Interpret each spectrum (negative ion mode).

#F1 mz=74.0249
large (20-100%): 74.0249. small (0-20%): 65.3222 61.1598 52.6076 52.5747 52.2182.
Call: Composition C2H4NO2-; not identified further. Possibly formed in the source. Retention 716 s. Energy setting: 40.

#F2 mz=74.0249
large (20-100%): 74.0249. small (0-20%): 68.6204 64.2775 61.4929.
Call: Composition C2H4NO2-; not identified further. Possibly formed in the source. Retention 684 s. Energy setting: 40.

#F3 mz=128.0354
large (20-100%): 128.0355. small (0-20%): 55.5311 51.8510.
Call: Composition C5H6NO3-; not identified further. This scan alone may not settle the call. Retention 693 s. Energy setting: 40.

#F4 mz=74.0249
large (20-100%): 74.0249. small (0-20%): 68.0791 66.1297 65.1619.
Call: Composition C2H4NO2-; not identified further. Possibly formed in the source. Retention 695 s. Energy setting: 40.

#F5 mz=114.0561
large (20-100%): 114.0561 [C5H8NO2- (precursor)]. small (0-20%): 96.0904 72.0095 [C2H2NO2- loss of C3H6] 71.0503 [C4H7O- loss of HNCO] 71.0140 [C3H3O2- loss of C2H5N] 66.0347 [C4H4N- loss of CH4O2].
Call: Likely formula C5H9NO2 ([M-H]-, ion C5H8NO2-). Class: Carboxylic acids and derivatives. Estimated probability 0.86. Retention 692 s. Energy setting: 40.
Chance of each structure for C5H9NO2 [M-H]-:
  4-methylazetidine-2-carboxylic acid, CC1CC(C(=O)O)N1 (0.07)
  3-aminocyclobutane-1-carboxylic acid, NC1CC(C(=O)O)C1 (0.06)
  Allylglycine, C=CCC(N)C(=O)O (0.04)
  not listed (0.83)

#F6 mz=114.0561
large (20-100%): 114.0562 [C5H8NO2- (precursor)]. small (0-20%): 97.0342 72.0093 [C2H2NO2- loss of C3H6] 71.0139 [C3H3O2- loss of C2H5N] 66.0350 [C4H4N- loss of CH4O2] 51.9460.
Call: Likely formula C5H9NO2 ([M-H]-, ion C5H8NO2-). Estimated probability 0.77. Retention 724 s. Energy setting: 40.
Chance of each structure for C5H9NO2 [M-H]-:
  Allylglycine, C=CCC(N)C(=O)O (0.26)
  not listed (0.74)

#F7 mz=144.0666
large (20-100%): 61.9883. small (0-20%): 125.1430 102.0563 [C4H8NO2- loss of C2H2O] 85.0300 [C4H5O2- loss of C2H5NO] 59.0137 [C2H3O2- loss of C4H7NO].
Call: Ion formula probably C6H10NO3-. Estimated probability 0.82. Retention 694 s. Energy setting: 40.

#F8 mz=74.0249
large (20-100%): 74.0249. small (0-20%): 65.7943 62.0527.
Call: Ion formula probably C2H4NO2-. Possibly formed in the source. Retention 706 s. Energy setting: 40.

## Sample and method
Organism or sample type: Mus musculus
Instrument: Thermo Q Exactive Orbitrap
Study design: Tests whether myeloid arginase-1 activity drives arginine depletion in the pancreatic tumor microenvironment. Orthotopic pancreatic tumors were grown in myeloid Arg1 knockout mice versus floxed controls, or in mice given the arginase inhibitor CB-1158 versus vehicle. Amino acids in tumor interstitial fluid were measured.
Material: tumor interstitial fluid (pancreatic ductal adenocarcinoma)
Treatment: vehicle (saline, oral gavage)
Time: 2 hours after treatment
This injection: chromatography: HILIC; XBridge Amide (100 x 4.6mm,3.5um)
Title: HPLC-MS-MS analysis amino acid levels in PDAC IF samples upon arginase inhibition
